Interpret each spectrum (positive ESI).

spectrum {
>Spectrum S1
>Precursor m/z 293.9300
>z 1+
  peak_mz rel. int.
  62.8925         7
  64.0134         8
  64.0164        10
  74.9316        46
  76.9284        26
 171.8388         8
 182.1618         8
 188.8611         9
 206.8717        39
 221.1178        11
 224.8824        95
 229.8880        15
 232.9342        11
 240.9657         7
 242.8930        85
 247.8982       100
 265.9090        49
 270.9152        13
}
Reads as inorganic or metal-containing ion. Confidence 0.80. Elutes at 11.0 min. Energy setting: 35.

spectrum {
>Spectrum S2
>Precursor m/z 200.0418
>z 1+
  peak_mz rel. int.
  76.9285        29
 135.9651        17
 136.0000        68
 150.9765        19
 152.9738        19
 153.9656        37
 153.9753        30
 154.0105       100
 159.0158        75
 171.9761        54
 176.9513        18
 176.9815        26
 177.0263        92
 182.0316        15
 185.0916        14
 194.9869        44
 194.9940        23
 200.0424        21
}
Precursor loses H2O to 182.0316. No formula scored well. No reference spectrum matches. Elutes at 11.3 min. Energy setting: 35.

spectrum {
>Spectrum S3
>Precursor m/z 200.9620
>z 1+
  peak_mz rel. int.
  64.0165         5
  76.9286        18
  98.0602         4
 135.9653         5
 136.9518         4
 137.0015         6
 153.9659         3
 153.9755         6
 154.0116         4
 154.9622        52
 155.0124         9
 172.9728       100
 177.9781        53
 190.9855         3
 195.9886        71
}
Reads as inorganic or metal-containing ion. Confidence 0.80. The spectrum may be mixed. Elutes at 11.0 min. Energy setting: 35.

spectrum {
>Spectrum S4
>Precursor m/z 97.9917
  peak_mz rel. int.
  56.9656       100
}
Reads as inorganic or metal-containing ion. This scan alone may not settle the call. Confidence 0.78. Elutes at 11.2 min. Energy setting: 35.

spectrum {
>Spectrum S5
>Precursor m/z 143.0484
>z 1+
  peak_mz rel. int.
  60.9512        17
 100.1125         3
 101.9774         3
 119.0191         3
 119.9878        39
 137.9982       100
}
Ion formula probably C2H11N2O3S+. This ion alone may not settle the call. Some main peaks are unassigned, so the spectrum may be mixed. Elutes at 11.2 min. Energy setting: 35.

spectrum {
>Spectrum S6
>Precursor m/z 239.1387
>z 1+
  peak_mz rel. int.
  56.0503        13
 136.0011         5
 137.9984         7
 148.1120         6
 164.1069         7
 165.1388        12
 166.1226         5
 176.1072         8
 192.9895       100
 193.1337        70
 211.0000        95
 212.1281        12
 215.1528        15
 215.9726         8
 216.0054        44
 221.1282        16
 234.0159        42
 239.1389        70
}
Precursor loses H2O to 221.1282, HCN to 212.1281, CH2O2 to 193.1337, C2H2O3 to 165.1388. The ion is C12H19N2O3+. This scan alone may not settle the call. Some main peaks are unassigned, so the spectrum may be mixed. Elutes at 11.2 min. Energy setting: 35.

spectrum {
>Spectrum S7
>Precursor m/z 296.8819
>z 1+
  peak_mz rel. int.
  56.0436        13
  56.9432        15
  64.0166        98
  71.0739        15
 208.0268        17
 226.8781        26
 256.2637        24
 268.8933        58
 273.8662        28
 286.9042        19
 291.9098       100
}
Reads as inorganic or metal-containing ion. Confidence 0.80. Elutes at 11.1 min. Energy setting: 35.

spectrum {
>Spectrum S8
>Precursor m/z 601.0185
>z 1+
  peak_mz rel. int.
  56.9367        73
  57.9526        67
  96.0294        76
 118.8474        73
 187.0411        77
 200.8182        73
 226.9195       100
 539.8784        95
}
Reads as inorganic or metal-containing ion. Confidence 0.65. Elutes at 11.1 min. Energy setting: 35.

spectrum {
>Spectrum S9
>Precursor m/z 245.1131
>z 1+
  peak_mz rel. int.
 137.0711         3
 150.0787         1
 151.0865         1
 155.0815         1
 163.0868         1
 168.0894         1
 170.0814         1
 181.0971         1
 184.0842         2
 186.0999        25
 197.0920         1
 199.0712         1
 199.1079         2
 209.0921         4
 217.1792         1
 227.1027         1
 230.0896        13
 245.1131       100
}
Precursor loses 2 H2O to 209.0921. Main product ions: 209.0921 C10H13N2O3+, 199.1079 C9H15N2O3+, 197.0920 C9H13N2O3+, 163.0868 C9H11N2O+, 151.0865 C8H11N2O+, 137.0711 C7H9N2O+. [M+H]+ of C10H16N2O5, probably Palythine, COC1=C(NCC(=O)O)CC(O)(CO)CC1=N. Likely class: Carboxylic acids and derivatives. Confidence 0.79. Elutes at 11.3 min. Energy setting: 35.
Possible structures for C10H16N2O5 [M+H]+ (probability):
Palythine, COC1=C(NCC(=O)O)CC(O)(CO)CC1=N 0.79
other 0.21

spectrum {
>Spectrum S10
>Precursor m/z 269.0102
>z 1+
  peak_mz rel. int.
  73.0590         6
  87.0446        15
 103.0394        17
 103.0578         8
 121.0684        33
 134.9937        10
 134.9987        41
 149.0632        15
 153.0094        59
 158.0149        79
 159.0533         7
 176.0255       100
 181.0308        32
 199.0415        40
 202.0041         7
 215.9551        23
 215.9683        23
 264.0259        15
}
Reads as metal adduct ion. Confidence 0.51. Elutes at 11.4 min. Energy setting: 35.

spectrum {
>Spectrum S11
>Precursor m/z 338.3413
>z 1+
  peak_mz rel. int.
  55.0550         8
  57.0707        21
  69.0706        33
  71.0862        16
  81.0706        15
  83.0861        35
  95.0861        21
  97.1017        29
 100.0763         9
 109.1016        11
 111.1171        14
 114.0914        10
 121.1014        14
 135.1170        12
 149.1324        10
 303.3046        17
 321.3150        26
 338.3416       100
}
Precursor loses NH3 to 321.3150, H2O + NH3 to 303.3046. Fragment formulas: 97.1017 C7H13+, 95.0861 C7H11+, 83.0861 C6H11+, 69.0706 C5H9+. Probably FA 22:1 amide, C22H43NO, as [M+H]+. Confidence 0.85. Elutes at 11.1 min. Energy setting: 35.

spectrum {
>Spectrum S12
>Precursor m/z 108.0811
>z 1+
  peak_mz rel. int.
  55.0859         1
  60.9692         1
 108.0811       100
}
Ion formula probably C7H10N+. This scan alone may not settle the call. Elutes at 11.3 min. Energy setting: 35.

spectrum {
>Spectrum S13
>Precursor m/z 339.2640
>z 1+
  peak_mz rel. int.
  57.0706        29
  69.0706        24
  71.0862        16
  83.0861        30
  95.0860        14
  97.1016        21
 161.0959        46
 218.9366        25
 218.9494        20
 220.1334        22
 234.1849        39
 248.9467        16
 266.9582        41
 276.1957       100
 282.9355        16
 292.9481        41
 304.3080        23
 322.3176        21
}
Peaks explained: 276.1957 C17H26NO2+, 234.1849 C15H24NO+, 161.0959 C11H13O+, 83.0861 C6H11+, 69.0706 C5H9+, 57.0706 C4H9+. Ion formula probably C19H35N2O3+. Confidence 0.56. Elutes at 11.4 min. Energy setting: 35.

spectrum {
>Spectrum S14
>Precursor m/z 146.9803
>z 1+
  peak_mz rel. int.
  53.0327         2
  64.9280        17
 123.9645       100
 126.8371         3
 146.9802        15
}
Reads as inorganic or metal-containing ion. Confidence 0.65. Elutes at 11.3 min. Energy setting: 35.

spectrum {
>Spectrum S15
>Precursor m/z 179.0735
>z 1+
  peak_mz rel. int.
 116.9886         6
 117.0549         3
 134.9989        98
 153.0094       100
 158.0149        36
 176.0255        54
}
The ion is C7H15O3S+. This scan alone may not settle the call. Some main peaks are unassigned, so the spectrum may be mixed. Elutes at 11.4 min. Energy setting: 35.

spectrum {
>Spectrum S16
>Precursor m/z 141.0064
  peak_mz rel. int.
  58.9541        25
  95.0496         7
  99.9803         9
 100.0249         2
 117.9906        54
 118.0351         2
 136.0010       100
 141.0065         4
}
Probably not a sample metabolite as such: magnesium adduct ion, MgC4H6N2Cl+. Confidence 0.69. The spectrum may be mixed. Elutes at 11.1 min. Energy setting: 35.

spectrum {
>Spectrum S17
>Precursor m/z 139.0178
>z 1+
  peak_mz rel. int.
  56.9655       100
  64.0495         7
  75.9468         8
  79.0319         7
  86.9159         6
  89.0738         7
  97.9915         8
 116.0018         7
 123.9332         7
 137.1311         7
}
Probably not a sample metabolite as such: calcium adduct ion, CaC4H7N2O+. This scan alone may not settle the call. Confidence 0.91. Elutes at 11.4 min. Energy setting: 35.

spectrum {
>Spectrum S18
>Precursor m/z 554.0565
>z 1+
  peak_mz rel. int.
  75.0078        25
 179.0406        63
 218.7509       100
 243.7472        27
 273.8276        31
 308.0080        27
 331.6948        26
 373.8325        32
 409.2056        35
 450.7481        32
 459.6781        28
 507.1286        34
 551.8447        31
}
Reads as inorganic or metal-containing ion. Confidence 0.65. Elutes at 11.0 min. Energy setting: 35.

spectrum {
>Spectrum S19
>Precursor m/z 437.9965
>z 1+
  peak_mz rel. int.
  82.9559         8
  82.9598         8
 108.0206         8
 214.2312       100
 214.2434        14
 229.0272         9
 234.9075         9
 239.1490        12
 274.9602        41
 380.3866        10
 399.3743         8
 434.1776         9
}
Reads as inorganic or metal-containing ion. This scan alone may not settle the call. Confidence 0.78. Elutes at 11.4 min. Energy setting: 35.

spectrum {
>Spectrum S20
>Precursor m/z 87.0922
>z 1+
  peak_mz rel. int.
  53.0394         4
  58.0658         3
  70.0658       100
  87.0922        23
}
Precursor loses NH3 to 70.0658. C4H11N2+; most likely C4H10N2 as [M+H]+. No structure assigned. Confidence 0.87. Elutes at 11.3 min. Energy setting: 35.

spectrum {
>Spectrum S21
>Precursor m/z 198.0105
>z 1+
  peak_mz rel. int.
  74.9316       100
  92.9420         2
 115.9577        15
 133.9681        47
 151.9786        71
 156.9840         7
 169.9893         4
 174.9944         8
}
Reads as inorganic or metal-containing ion. Confidence 0.80. Elutes at 11.1 min. Energy setting: 35.

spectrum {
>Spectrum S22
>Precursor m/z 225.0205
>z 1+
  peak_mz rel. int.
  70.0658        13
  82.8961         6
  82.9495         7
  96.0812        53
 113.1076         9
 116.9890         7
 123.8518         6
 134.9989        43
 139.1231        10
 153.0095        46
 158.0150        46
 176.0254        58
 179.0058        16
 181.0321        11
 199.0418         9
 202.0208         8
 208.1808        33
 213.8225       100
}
Precursor loses CO2 to 181.0321. No formula scored well. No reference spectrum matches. Elutes at 11.0 min. Energy setting: 35.

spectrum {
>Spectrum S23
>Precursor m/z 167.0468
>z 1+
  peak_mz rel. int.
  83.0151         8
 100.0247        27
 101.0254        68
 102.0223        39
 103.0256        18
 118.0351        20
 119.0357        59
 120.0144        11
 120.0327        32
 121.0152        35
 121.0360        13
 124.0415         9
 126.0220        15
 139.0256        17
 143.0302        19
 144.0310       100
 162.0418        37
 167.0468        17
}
No formula scored well. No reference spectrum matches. The spectrum may be mixed. Elutes at 11.3 min. Energy setting: 35.

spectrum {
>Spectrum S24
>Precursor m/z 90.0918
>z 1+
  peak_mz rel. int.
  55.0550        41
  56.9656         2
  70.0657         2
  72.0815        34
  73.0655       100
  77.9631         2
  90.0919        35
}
Precursor loses NH3 to 73.0655, H2O to 72.0815, H2O + NH3 to 55.0550. No formula scored well. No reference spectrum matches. Elutes at 11.4 min. Energy setting: 35.

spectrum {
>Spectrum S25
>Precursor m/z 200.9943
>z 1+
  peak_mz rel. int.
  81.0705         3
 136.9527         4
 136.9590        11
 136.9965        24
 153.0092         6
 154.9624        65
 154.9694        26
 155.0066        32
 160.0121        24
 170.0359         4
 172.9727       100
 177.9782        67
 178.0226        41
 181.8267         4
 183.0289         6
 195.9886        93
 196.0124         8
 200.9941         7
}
Reads as inorganic or metal-containing ion. Confidence 0.80. The spectrum may be mixed. Elutes at 11.2 min. Energy setting: 35.

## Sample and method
Instrument: Q Exactive
Material: marine particulate matter on filter
Dose: 90 nM
Time: 12 hours
Treatment: 13C7,15N-labelled homarine
Latitude and longitude as deposited: 48.15 N, 123.01 W
Setting: Puget Sound seawater, 8 m depth, summer
Method: HILIC positive mode DDA
Study: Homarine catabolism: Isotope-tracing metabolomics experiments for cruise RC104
